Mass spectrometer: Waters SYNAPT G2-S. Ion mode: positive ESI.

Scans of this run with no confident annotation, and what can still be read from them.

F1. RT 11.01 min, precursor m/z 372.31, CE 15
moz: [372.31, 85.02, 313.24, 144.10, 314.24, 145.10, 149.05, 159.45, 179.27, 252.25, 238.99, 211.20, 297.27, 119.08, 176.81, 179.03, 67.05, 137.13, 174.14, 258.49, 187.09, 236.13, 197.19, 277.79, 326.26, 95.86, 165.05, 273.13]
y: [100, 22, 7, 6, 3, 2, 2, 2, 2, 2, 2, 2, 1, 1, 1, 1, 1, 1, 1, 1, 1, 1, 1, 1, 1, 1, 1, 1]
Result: Best ion formula, uncertain: C21H42NO4+. This spectrum alone may not be enough to confirm it.

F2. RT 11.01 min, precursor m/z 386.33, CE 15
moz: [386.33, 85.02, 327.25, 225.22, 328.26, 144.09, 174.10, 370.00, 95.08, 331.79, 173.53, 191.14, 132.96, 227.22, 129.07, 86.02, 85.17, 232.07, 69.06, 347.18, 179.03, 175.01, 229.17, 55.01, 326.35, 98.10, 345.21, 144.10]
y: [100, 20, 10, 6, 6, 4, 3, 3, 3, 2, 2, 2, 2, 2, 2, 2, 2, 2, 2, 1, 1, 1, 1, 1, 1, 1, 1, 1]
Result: Best ion formula, uncertain: C22H44NO4+. This spectrum alone may not be enough to confirm it.

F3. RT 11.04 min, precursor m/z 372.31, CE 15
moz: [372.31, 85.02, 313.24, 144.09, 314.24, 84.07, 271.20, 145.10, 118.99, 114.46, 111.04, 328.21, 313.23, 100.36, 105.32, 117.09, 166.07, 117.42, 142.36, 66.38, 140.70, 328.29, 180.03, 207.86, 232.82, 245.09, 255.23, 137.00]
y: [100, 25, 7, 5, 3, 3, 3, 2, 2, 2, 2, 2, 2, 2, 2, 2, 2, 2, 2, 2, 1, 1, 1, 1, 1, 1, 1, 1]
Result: Best ion formula, uncertain: C21H42NO4+. This spectrum alone may not be enough to confirm it.
